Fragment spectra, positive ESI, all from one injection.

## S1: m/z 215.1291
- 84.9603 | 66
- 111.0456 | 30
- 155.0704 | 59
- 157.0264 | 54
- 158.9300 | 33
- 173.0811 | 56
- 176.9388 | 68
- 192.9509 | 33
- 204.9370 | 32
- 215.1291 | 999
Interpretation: Small ions: 155.0704 C8H11O3+. Retention 0.6 min.

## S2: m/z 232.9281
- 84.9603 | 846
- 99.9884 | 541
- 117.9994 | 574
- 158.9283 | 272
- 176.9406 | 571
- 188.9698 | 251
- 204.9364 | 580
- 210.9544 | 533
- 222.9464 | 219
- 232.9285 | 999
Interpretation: Reads as inorganic or metal-containing ion. Estimated probability 0.80. Retention 1.0 min.

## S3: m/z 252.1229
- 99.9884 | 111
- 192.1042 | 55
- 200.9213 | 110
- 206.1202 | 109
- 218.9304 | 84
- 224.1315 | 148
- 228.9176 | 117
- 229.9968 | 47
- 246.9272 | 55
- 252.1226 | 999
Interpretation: Tentative composition C13H18NO4+. This ion alone may not settle the call. Retention 1.3 min.

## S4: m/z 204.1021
- 84.9610 | 12
- 135.9469 | 11
- 139.9838 | 34
- 141.9797 | 8
- 149.0253 | 29
- 163.9417 | 13
- 176.1071 | 246 <C11H14NO+ (CO lost)>
- 177.1128 | 28
- 181.9527 | 12
- 204.1019 | 999 <C12H14NO2+ precursor>
Interpretation: Tentative composition C12H14NO2+. Estimated probability 0.67. Retention 0.8 min.

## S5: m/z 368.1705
- 131.0340 | 245 <C5H7O4+>
- 145.0515 | 158
- 159.0651 | 999 <C7H11O4+>
- 164.1071 | 728 <C10H14NO+>
- 272.0963 | 320
- 304.1189 | 235 <C16H18NO5+ (C2H8O2 lost)>
- 318.1334 | 239 <C17H20NO5+ (CH6O2 lost)>
- 350.1591 | 717
- 351.1631 | 223
- 368.1698 | 530 <C18H26NO7+ precursor>
Interpretation: C18H26NO7+; most likely C18H25NO7 as [M+H]+. No structure assigned. Estimated probability 0.85. Retention 2.0 min.

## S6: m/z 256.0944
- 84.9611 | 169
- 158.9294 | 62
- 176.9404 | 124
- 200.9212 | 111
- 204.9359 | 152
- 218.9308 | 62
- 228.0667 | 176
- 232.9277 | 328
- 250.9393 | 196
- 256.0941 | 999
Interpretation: Reads as inorganic or metal-containing ion. Estimated probability 0.80. Retention 1.3 min.

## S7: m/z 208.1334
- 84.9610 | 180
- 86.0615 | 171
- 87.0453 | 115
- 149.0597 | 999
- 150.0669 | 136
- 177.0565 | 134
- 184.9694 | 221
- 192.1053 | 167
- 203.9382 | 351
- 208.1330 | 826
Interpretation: Tentative composition C12H18NO2+. Retention 1.5 min.

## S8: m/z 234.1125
- 99.9875 | 34
- 117.9978 | 33
- 206.0811 | 657 <C11H12NO3+ (C2H4 lost)>
- 207.0843 | 90
- 234.1124 | 999 <C13H16NO3+ precursor>
Interpretation: C13H16NO3+; most likely C13H15NO3 as [M+H]+. No structure assigned. Estimated probability 0.75. Retention 1.3 min.

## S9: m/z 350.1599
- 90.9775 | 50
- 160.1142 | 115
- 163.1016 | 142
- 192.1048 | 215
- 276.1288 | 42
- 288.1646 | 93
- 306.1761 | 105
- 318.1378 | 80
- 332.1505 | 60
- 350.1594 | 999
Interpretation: Tentative composition C18H24NO6+. Retention 1.0 min.

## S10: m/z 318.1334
- 163.1014 | 204
- 164.1047 | 29
- 224.9421 | 32
- 228.1040 | 47
- 262.1117 | 33
- 272.0915 | 423 <C15H14NO4+ (C2H6O lost)>
- 273.0985 | 108
- 290.1020 | 485 <C15H16NO5+ (C2H4 lost)>
- 291.1109 | 122 <C15H17NO5+•>
- 318.1335 | 999 <C17H20NO5+ precursor>
Interpretation: C17H20NO5+; most likely C17H19NO5 as [M+H]+. No structure assigned. Estimated probability 0.86. Retention 1.5 min.

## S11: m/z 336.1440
- 216.1054 | 58
- 234.1125 | 340 <C13H16NO3+ (C4H6O3 lost)>
- 235.1198 | 58
- 244.0999 | 23
- 262.0819 | 30
- 262.1072 | 635 <C14H16NO4+ (C3H6O2 lost)>
- 263.1116 | 133
- 308.1496 | 179 <C16H22NO5+ (CO lost)>
- 318.1401 | 59
- 336.1440 | 999 <C17H22NO6+ precursor>
Interpretation: C17H22NO6+; most likely C17H21NO6 as [M+H]+. No structure assigned. Estimated probability 0.82. Retention 1.1 min.

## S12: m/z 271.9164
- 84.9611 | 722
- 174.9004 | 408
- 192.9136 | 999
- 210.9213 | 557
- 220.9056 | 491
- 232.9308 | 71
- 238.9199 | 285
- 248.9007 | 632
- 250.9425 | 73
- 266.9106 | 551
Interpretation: Reads as inorganic or metal-containing ion. Estimated probability 0.80. Retention 0.6 min.

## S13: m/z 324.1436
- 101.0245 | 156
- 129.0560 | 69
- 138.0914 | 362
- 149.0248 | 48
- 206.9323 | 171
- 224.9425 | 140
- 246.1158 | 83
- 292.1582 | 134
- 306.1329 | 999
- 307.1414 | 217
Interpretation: Losses from the precursor: H2O to 306.1329. Small ions: 138.0914 C8H12NO+. Retention 2.0 min.

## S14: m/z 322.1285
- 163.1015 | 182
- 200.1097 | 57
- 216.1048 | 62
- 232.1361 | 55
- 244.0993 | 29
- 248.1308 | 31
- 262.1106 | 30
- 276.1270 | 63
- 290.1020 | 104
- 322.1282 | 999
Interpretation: Tentative composition C16H20NO6+. This ion alone may not settle the call. Retention 0.6 min.

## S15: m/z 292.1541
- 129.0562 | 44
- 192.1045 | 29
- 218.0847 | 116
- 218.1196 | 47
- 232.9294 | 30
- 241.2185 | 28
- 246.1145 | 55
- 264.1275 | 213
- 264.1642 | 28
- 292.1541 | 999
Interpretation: Ion formula C16H22NO4+; adduct and structure open. This ion alone may not settle the call. Retention 1.5 min.

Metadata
Instrument: Q Exactive
Preparation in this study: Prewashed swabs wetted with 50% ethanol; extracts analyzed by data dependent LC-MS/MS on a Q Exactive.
Run type: pooled QC
Project: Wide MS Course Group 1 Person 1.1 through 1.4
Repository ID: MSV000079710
